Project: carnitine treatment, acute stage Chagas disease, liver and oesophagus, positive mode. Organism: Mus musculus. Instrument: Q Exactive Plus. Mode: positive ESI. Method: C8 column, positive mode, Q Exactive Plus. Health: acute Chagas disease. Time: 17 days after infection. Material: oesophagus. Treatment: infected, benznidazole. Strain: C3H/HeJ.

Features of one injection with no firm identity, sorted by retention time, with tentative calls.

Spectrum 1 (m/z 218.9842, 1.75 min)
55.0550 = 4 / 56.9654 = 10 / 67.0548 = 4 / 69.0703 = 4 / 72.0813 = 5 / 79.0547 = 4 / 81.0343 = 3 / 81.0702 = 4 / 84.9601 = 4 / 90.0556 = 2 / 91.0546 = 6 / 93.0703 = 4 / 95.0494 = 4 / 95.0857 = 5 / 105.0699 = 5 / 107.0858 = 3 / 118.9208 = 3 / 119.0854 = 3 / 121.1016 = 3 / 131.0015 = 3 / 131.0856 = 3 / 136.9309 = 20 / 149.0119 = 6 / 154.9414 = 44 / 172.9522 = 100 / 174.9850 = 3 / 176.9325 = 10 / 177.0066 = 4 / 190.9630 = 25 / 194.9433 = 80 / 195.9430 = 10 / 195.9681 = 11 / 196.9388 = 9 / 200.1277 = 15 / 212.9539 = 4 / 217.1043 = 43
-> No confident formula. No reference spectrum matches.

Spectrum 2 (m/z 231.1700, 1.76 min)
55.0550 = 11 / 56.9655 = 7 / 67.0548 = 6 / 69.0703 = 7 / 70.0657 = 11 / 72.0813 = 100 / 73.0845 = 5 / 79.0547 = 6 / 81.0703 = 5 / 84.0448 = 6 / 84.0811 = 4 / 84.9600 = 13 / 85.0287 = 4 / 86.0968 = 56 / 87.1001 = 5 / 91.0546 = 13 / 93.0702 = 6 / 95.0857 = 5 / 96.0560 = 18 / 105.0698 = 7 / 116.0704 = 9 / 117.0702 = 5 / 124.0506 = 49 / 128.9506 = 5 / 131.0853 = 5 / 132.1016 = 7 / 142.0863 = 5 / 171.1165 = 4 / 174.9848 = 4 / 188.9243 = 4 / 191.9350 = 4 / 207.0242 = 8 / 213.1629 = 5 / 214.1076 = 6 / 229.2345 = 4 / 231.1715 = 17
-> Tentatively H-Ile-Val-OH, CCC(C)C(N)C(=O)NC(C(=O)O)C(C)C or a related isomer (C11H22N2O3, [M+H]+).
Fragment ions: 55.0550 C4H7+ (C7H16N2O3 lost); 67.0548 C5H7+ (C6H16N2O3 lost); 69.0703 C5H9+ (C6H14N2O3 lost); 70.0657 C4H8N+ (C7H15NO3 lost); 72.0813 C4H10N+ (C7H13NO3 lost); 79.0547 C6H7+ (C5H16N2O3 lost); 81.0703 C6H9+ (C5H14N2O3 lost); 84.0448 C4H6NO+ (C7H17NO2 lost); 84.0811 C5H10N+ (C6H13NO3 lost); 85.0287 C4H5O2+ (C7H18N2O lost); 86.0968 C5H12N+ (C6H11NO3 lost); 91.0546 C7H7+ (C4H16N2O3 lost); 93.0702 C7H9+ (C4H14N2O3 lost); 95.0857 C7H11+ (C4H12N2O3 lost); 105.0698 C8H9+ (C3H14N2O3 lost); 116.0704 C5H10NO2+ (C6H13NO lost); 117.0702 C9H9+ (C2H14N2O3 lost); 131.0853 C10H11+ (CH12N2O3 lost); 132.1016 C6H14NO2+ (C5H9NO lost); 142.0863 C7H12NO2+ (C4H11NO lost); 231.1715 C11H23N2O3+ (precursor)

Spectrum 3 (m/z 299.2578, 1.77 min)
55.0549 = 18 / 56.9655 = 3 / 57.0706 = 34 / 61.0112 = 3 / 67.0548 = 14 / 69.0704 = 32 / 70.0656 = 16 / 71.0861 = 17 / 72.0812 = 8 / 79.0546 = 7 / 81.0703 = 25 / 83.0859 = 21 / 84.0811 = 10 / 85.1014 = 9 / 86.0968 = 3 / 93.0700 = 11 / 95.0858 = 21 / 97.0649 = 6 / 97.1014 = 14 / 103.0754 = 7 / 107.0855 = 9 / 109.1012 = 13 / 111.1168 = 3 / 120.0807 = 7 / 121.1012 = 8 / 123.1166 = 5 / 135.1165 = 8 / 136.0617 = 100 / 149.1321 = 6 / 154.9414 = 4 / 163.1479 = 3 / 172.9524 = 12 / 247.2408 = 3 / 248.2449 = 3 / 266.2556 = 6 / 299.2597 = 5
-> By mass alone: 123.1166 C9H15+, 109.1012 C8H13+, 97.1014 C7H13+, 95.0858 C7H11+, 93.0700 C7H9+, 85.1014 C6H13+, 84.0811 C5H10N+, 83.0859 C6H11+, 81.0703 C6H9+, 79.0546 C6H7+, 72.0812 C4H10N+, 71.0861 C5H11+, 70.0656 C4H8N+, 69.0704 C5H9+, 67.0548 C5H7+, 57.0706 C4H9+, 55.0549 C4H7+. No confident formula. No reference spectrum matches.

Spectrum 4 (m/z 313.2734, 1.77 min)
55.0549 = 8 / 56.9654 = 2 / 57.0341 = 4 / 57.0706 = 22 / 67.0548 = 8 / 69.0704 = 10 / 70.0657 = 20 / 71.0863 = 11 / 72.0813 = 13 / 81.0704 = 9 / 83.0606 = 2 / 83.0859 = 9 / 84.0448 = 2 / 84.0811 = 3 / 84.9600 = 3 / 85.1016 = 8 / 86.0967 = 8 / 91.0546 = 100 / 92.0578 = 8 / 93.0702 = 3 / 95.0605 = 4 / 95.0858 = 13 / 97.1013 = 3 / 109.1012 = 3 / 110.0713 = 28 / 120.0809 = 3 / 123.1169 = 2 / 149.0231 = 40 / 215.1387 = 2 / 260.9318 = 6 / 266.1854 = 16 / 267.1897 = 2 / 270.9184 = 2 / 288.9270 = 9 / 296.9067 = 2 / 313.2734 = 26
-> By mass alone: 110.0713 C5H8N3+, 95.0858 C7H11+, 91.0546 C7H7+, 86.0967 C5H12N+, 85.1016 C6H13+, 83.0859 C6H11+, 81.0704 C6H9+, 72.0813 C4H10N+, 71.0863 C5H11+, 70.0657 C4H8N+, 69.0704 C5H9+, 67.0548 C5H7+, 57.0706 C4H9+, 55.0549 C4H7+. No confident formula. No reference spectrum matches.

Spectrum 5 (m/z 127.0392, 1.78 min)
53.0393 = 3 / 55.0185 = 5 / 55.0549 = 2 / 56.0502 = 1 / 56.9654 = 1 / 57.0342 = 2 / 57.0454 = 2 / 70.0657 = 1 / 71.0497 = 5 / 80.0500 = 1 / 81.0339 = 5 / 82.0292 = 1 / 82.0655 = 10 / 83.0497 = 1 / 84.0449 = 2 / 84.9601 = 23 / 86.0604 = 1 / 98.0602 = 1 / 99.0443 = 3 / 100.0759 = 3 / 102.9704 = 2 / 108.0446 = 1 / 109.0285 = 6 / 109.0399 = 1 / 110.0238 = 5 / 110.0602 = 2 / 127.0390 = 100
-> Best ion formula, uncertain: C6H7O3+. This scan alone may not settle the call.

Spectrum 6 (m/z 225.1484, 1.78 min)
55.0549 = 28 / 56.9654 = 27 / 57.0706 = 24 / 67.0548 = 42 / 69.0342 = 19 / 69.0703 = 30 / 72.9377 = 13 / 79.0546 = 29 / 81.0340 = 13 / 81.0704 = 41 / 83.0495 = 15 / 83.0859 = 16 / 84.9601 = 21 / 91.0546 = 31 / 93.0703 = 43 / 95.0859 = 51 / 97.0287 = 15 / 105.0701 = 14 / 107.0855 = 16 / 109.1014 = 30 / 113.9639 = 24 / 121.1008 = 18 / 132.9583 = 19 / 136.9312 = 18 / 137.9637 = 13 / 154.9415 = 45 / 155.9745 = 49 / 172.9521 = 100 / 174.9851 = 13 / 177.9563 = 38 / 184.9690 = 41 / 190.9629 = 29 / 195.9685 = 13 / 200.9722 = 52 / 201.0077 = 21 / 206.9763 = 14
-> By mass alone: 121.1008 C9H13+, 109.1014 C8H13+, 107.0855 C8H11+, 105.0701 C8H9+, 97.0287 C5H5O2+, 95.0859 C7H11+, 93.0703 C7H9+, 91.0546 C7H7+, 83.0859 C6H11+, 83.0495 C5H7O+, 81.0704 C6H9+, 81.0340 C5H5O+, 79.0546 C6H7+, 69.0703 C5H9+, 69.0342 C4H5O+, 67.0548 C5H7+, 57.0706 C4H9+, 55.0549 C4H7+. No confident formula. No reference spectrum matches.

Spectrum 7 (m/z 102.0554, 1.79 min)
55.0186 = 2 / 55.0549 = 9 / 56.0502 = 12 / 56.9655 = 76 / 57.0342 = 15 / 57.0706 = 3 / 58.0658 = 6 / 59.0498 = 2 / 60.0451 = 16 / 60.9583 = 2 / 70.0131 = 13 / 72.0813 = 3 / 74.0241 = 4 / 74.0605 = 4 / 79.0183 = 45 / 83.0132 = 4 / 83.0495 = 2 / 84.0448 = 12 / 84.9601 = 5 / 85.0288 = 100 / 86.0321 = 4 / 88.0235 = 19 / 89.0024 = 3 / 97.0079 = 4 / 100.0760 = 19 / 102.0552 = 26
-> Best ion formula, uncertain: C4H8NO2+.

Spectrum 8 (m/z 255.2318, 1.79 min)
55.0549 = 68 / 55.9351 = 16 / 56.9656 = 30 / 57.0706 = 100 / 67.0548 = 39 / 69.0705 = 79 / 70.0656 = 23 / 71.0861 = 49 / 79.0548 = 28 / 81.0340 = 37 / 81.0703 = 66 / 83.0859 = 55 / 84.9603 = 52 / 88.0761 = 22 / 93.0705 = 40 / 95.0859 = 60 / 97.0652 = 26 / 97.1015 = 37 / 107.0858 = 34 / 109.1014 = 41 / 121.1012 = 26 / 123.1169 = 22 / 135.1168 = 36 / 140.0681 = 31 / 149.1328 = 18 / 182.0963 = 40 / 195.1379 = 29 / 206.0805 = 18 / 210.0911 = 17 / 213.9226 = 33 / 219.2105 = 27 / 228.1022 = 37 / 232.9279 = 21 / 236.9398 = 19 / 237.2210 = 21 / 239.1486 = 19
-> Neutral losses: H2O to 237.2210, 2 H2O to 219.2105. By mass alone: 123.1169 C9H15+, 109.1014 C8H13+, 97.1015 C7H13+, 97.0652 C6H9O+, 95.0859 C7H11+, 83.0859 C6H11+, 81.0703 C6H9+, 71.0861 C5H11+, 69.0705 C5H9+, 67.0548 C5H7+, 57.0706 C4H9+, 55.0549 C4H7+. No confident formula. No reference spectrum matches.
